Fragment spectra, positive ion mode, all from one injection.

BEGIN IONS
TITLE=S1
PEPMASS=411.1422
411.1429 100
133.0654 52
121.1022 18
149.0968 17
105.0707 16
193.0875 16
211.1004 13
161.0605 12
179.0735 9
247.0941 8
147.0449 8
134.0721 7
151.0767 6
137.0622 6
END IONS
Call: Best ion formula, uncertain: C18H28KO8+. This ion alone may not settle the call. Observed at 340 s.
Fragment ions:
- 105.0707 C8H9+
- 121.1022 C9H13+
- 133.0654 C9H9O+
- 147.0449 C9H7O2+
- 149.0968 C10H13O+
- 151.0767 C9H11O2+
- 161.0605 C10H9O2+
- 193.0875 C11H13O3+
- 411.1429 precursor

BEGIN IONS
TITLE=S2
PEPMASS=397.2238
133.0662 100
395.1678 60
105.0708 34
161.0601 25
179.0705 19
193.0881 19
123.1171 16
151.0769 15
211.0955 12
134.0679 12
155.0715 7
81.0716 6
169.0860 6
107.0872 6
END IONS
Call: Best ion formula, uncertain: C21H33O7+. Observed at 347 s.
Fragment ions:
- 105.0708 C8H9+
- 123.1171 C9H15+
- 133.0662 C9H9O+
- 151.0769 C9H11O2+
- 155.0715 C8H11O3+
- 161.0601 C10H9O2+
- 169.0860 C9H13O3+
- 179.0705 C10H11O3+

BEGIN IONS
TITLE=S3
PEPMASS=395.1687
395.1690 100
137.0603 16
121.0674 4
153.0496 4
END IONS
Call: Best ion formula, uncertain: C18H28NaO8+. Observed at 350 s.

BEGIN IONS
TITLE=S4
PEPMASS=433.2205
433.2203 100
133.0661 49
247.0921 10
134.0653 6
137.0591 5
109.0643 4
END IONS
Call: Best ion formula, uncertain: C22H34NaO7+. Observed at 363 s.
Ranked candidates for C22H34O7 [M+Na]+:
- CCCCCC(CC(OC(C)=O)C(CO)Cc1ccc(O)c(OC)c1)OC(C)=O 0.37
- not listed 0.63
Fragment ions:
- 133.0661 C9H9O+
- 433.2203 precursor

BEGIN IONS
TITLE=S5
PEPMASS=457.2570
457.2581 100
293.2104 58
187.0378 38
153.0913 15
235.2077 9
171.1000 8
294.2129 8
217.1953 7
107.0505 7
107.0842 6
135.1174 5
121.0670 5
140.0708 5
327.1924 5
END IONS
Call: C25H38NaO6+; most likely C25H38O6 as [M+Na]+. No structure assigned. Observed at 391 s.
Fragment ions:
- 107.0505 C7H7O+
- 135.1174 C10H15+
- 153.0913 C9H13O2+
- 171.1000 C7H16NaO3+
- 187.0378 C9H8NaO3+
- 217.1953 C16H25+
- 235.2077 C16H27O+
- 293.2104 C16H30NaO3+
- 457.2581 precursor

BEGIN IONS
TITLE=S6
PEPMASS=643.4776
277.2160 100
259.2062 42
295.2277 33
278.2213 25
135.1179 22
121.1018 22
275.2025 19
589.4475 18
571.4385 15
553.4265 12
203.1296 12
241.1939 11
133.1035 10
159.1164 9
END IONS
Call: C36H67O9+; most likely C36H66O9 as [M+H]+. No structure assigned. Observed at 394 s.
Fragment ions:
- 121.1018 C9H13+
- 135.1179 C10H15+
- 203.1296 C10H19O4+
- 259.2062 C18H27O+
- 275.2025 C18H27O2+
- 295.2277 C18H31O3+
- 553.4265 C36H57O4+ (H10O5 lost)
- 571.4385 C36H59O5+ (H8O4 lost)
- 589.4475 C36H61O6+ (3 H2O lost)

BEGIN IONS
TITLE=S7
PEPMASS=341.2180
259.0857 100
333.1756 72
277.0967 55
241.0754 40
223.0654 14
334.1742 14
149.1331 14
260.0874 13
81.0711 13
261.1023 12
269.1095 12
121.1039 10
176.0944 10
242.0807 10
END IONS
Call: Low-mass fragments fit 81.0711 C6H9+. Formula: undetermined. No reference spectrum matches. Observed at 394 s.

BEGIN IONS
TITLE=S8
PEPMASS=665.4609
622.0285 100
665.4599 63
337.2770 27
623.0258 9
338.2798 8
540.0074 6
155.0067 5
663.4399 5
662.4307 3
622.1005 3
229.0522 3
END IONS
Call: Best ion formula, uncertain: C36H66NaO9+. This ion alone may not settle the call. Some main peaks are unassigned, so the spectrum may be mixed. Observed at 397 s.

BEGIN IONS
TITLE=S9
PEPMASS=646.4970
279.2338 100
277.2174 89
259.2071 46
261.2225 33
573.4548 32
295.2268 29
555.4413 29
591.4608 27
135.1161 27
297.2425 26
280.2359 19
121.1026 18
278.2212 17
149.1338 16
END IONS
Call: Low-mass fragments fit 149.1338 C11H17+, 121.1026 C9H13+. Formula: undetermined. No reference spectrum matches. Observed at 405 s.

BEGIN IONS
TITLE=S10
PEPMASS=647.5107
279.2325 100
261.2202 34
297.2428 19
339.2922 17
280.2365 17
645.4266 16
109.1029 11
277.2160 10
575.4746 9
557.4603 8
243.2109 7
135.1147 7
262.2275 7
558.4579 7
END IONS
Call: Best ion formula, uncertain: C36H71O9+. Observed at 416 s.
Ranked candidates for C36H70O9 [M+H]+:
- O=C(O)CCCCCCCC(O)C(O)CCCCCCCCOC(=O)CCCCCCCC(O)C(O)CCCCCCCCO 0.18
- not listed 0.82
Fragment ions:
- 243.2109 C18H27+
- 279.2325 C18H31O2+
- 297.2428 C18H33O3+
- 339.2922 C21H39O3+
- 557.4603 C36H61O4+ (H10O5 lost)

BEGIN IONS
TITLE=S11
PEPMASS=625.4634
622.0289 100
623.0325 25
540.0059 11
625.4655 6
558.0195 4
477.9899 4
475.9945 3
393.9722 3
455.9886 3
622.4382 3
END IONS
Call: Best ion formula, uncertain: C34H66NaO8+. This ion alone may not settle the call. Some main peaks are unassigned, so the spectrum may be mixed. Observed at 430 s.

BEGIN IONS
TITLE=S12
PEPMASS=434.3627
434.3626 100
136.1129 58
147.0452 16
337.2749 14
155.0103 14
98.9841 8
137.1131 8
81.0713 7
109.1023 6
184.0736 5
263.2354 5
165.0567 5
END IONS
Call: Formula candidates: C27H48NO3+ (49% of fragment height). Top candidate: [M+H]+ of C27H47NO3. Under C27H48NO3+: assigned ions: 337.2749 C21H37O3+, 147.0452 C9H7O2+, 136.1129 C9H14N+, 109.1023 C8H13+, 81.0713 C6H9+. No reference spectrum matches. Observed at 431 s.

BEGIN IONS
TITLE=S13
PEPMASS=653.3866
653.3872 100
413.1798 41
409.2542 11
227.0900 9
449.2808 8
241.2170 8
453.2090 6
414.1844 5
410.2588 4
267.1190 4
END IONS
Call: C33H58NaO11+; most likely C33H58O11 as [M+Na]+. No structure assigned. Observed at 531 s.
Fragment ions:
- 227.0900 C9H16NaO5+
- 241.2170 C15H29O2+
- 267.1190 C21H15+
- 413.1798 C18H30NaO9+
- 653.3872 precursor

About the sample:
Source given for the study: food metagenome
Mass spectrometer: maXis
Food category: food_source_plant
Method: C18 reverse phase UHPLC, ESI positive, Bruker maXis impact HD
Extract: ethanol-water (19:1)
Material: Olives_NFS
Setting: solid material, frozen
Dataset: GFOP - Food - Beverage - Data set 1
